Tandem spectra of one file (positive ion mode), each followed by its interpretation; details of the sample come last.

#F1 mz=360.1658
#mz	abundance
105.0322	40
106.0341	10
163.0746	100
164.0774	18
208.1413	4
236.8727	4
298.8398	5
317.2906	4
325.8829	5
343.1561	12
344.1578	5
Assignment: Ion C16H26NO8+, likely [M+NH4]+ of C16H22O8; structure open. A better scan would help confirm this. Confidence 0.73. Elutes at 0.1 min.
Peak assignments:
105.0322 C7H5O+
163.0746 C10H11O2+

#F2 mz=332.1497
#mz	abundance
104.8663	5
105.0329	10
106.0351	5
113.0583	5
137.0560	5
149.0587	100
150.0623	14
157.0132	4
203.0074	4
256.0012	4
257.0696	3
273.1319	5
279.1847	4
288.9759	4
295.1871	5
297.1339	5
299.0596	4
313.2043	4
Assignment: Likely Diethylene glycol dibenzoate, O=C(OCCOCCOC(=O)c1ccccc1)c1ccccc1 (C18H18O5, [M+NH4]+). Class: Benzene and substituted derivatives. A better scan would help confirm this. Confidence 0.82. Elutes at 0.8 min.
Ranked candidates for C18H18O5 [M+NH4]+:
Diethylene glycol dibenzoate, O=C(OCCOCCOC(=O)c1ccccc1)c1ccccc1: 0.82
something else: 0.18
Peak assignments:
105.0329 C7H5O+ benzoyl
113.0583 C6H9O2+
149.0587 C9H9O2+
157.0132 C6H5O5+

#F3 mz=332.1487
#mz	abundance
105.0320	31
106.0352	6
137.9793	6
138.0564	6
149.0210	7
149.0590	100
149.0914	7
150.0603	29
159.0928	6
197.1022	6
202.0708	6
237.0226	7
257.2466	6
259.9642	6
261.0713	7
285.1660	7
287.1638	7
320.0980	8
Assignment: Likely Diethylene glycol dibenzoate, O=C(OCCOCCOC(=O)c1ccccc1)c1ccccc1 (C18H18O5, [M+NH4]+). Class: Benzene and substituted derivatives. A better scan would help confirm this. Confidence 0.89. Elutes at 0.9 min.
Ranked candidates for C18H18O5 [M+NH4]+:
Diethylene glycol dibenzoate, O=C(OCCOCCOC(=O)c1ccccc1)c1ccccc1: 0.89
something else: 0.11
Peak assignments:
105.0320 C7H5O+ benzoyl
149.0210 C8H5O3+
149.0590 C9H9O2+
202.0708 C8H12NO5+
261.0713 C14H13O5+ (C4H9N lost)

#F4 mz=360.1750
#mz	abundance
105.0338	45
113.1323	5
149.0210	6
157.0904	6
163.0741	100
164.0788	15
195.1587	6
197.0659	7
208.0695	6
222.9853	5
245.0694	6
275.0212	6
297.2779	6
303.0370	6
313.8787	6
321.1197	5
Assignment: [M+NH4]+ of C20H22O5; probably Di(propylene glycol) dibenzoate, CC(COCC(C)OC(=O)c1ccccc1)OC(=O)c1ccccc1 or a near isomer. Class: Benzene and substituted derivatives. Confidence 0.79. Elutes at 1.0 min.
Ranked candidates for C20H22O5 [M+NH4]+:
Di(propylene glycol) dibenzoate, CC(COCC(C)OC(=O)c1ccccc1)OC(=O)c1ccccc1: 0.30
2-(2-benzoyloxypropoxy)propyl benzoate, CC(COC(=O)c1ccccc1)OCC(C)OC(=O)c1ccccc1: 0.14
2-(1-benzoyloxypropan-2-yloxy)propyl benzoate, CC(COC(=O)c1ccccc1)OC(C)COC(=O)c1ccccc1: 0.06
3-(3-benzoyloxypropoxy)propyl benzoate, O=C(OCCCOCCCOC(=O)c1ccccc1)c1ccccc1: 0.04
something else: 0.46
Peak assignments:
105.0338 C7H5O+
113.1323 C8H17+
149.0210 C8H5O3+
163.0741 C10H11O2+

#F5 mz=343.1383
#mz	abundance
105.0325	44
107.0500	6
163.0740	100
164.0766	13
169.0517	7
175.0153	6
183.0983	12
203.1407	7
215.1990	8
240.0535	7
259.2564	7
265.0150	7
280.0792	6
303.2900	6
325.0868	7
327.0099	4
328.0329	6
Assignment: Ion formula probably C16H23O8+. This ion alone may not settle the call. Confidence 0.62. Elutes at 1.4 min.
Peak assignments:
105.0325 C7H5O+
107.0500 C7H7O+
163.0740 C10H11O2+
203.1407 C14H19O+

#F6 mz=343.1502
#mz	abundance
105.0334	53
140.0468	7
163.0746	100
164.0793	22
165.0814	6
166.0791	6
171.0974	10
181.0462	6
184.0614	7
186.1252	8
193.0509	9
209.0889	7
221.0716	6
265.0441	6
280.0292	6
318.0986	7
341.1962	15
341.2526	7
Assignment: Ion C20H23O5+, likely [M+H]+ of C20H22O5; structure open. A better scan would help confirm this. Confidence 0.80. Elutes at 2.1 min.
Ranked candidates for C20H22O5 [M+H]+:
Di(propylene glycol) dibenzoate, CC(COCC(C)OC(=O)c1ccccc1)OC(=O)c1ccccc1: 0.35
2-(2-benzoyloxypropoxy)propyl benzoate, CC(COC(=O)c1ccccc1)OCC(C)OC(=O)c1ccccc1: 0.15
3-(3-benzoyloxypropoxy)propyl benzoate, O=C(OCCCOCCCOC(=O)c1ccccc1)c1ccccc1: 0.06
something else: 0.44
Peak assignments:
105.0334 C7H5O+
163.0746 C10H11O2+

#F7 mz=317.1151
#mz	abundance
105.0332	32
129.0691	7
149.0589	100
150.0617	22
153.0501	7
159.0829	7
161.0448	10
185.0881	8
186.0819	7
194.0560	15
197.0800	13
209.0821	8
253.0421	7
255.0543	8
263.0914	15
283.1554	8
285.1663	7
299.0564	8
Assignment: Ion formula probably C15H22ClO5+. This spectrum alone may not be enough to confirm it. Confidence 0.55. Elutes at 2.1 min.
Peak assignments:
105.0332 C7H5O+
129.0691 C10H9+
149.0589 C9H9O2+
161.0448 C6H9O5+
197.0800 C10H13O4+
209.0821 C11H13O4+

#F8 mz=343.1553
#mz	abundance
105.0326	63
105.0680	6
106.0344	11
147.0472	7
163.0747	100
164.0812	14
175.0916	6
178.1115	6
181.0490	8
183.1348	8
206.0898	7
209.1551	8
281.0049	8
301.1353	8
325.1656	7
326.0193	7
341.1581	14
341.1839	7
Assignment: [M+H]+ of C20H22O5; a weak lead is Di(propylene glycol) dibenzoate, CC(COCC(C)OC(=O)c1ccccc1)OC(=O)c1ccccc1 or something close to it. Confidence 0.62. Elutes at 2.3 min.
Ranked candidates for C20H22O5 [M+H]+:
Di(propylene glycol) dibenzoate, CC(COCC(C)OC(=O)c1ccccc1)OC(=O)c1ccccc1: 0.43
2-(2-benzoyloxypropoxy)propyl benzoate, CC(COC(=O)c1ccccc1)OCC(C)OC(=O)c1ccccc1: 0.20
3-(3-benzoyloxypropoxy)propyl benzoate, O=C(OCCCOCCCOC(=O)c1ccccc1)c1ccccc1: 0.09
3-(2-benzoyloxypropoxy)propyl benzoate, CC(COCCCOC(=O)c1ccccc1)OC(=O)c1ccccc1: 0.03
something else: 0.25
Peak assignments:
105.0326 C7H5O+
105.0680 C8H9+
163.0747 C10H11O2+
181.0490 C9H9O4+

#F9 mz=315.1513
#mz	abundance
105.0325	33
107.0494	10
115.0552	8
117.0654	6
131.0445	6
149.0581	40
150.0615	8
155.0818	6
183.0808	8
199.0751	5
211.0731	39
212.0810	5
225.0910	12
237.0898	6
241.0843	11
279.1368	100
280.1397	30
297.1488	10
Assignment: Probably not a sample metabolite as such: calcium adduct ion, CaC13H27N2O4+. Confidence 0.55. Elutes at 2.7 min.

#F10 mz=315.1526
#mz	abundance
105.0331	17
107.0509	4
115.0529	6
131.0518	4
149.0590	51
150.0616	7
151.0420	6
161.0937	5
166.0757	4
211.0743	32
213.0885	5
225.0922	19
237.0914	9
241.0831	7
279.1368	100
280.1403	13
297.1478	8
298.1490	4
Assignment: Probably not a sample metabolite as such: calcium adduct ion, CaC13H27N2O4+. Confidence 0.55. Elutes at 2.7 min.

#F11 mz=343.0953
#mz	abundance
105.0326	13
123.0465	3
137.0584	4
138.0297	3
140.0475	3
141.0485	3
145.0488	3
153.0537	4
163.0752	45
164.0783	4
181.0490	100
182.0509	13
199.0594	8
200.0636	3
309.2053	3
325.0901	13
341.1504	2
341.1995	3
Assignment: Ion formula probably C22H15O4+. Possibly formed in the source. Elutes at 2.8 min.

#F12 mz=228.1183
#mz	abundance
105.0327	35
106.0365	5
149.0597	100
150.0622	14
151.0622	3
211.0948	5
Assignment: Ion formula probably C9H19NNaO4+. This ion alone may not settle the call. Some main peaks are unassigned, so the spectrum may be mixed. Elutes at 3.2 min.

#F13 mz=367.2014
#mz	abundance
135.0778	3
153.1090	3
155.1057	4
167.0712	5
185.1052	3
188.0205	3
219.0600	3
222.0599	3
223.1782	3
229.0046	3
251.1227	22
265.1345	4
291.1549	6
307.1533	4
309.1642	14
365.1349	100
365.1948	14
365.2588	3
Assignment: Ion formula probably C22H27N2O3+. Some main peaks are unassigned, so the spectrum may be mixed. Elutes at 3.3 min.

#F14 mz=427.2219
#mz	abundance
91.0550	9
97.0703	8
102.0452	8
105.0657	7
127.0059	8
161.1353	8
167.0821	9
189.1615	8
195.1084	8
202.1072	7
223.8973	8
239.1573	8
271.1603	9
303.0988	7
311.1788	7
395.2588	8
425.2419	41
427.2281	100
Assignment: Ion formula probably C21H34F2NaO5+. This ion alone may not settle the call. Elutes at 4.1 min.

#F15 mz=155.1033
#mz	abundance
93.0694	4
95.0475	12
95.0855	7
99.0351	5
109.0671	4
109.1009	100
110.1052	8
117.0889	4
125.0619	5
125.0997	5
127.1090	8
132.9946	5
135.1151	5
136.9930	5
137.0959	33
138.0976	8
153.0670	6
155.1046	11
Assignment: Ion formula probably C7H16NaO2+. A better scan would help confirm this. Elutes at 4.2 min.

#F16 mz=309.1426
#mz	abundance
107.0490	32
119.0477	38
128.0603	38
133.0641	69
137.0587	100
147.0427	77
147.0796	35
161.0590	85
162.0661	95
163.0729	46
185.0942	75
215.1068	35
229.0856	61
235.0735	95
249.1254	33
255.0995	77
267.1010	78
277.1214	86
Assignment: Probably not a sample metabolite as such: calcium adduct ion, CaC12H29O4S+. Confidence 0.55. Elutes at 4.7 min.

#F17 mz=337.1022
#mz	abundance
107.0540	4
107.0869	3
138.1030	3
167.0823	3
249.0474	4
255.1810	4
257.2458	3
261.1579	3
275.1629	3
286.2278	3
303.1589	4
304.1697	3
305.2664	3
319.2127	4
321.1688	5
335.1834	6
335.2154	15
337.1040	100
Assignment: Ion formula probably C18H18NaO5+. This ion alone may not settle the call. Elutes at 4.9 min.

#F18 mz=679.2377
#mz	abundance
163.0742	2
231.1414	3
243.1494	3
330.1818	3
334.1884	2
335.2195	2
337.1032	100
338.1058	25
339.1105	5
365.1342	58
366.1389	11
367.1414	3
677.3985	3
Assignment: Ion formula probably C35H35N8O5S+. A better scan would help confirm this. Confidence 0.68. Elutes at 5.9 min.
Ranked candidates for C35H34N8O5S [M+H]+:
[C-]#[N+]C(=Cc1cc2c(s1)-c1ccc(N(C)CCOC(=O)NCc3ccc(COc4nc(N)nc5nc[nH]c45)cc3)cc1C2(C)C)C(=O)OC: 0.21
COC(=O)C(C#N)=Cc1cc2c(s1)-c1ccc(N(C)CCOC(=O)NCc3ccc(COc4nc(N)nc5nc[nH]c45)cc3)cc1C2(C)C: 0.11
something else: 0.68

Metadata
Source: Homo sapiens
Acquired on: maXis
Preparation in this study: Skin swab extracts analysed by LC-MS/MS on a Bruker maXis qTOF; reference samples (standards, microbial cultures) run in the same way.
Material: skin swab
Dataset: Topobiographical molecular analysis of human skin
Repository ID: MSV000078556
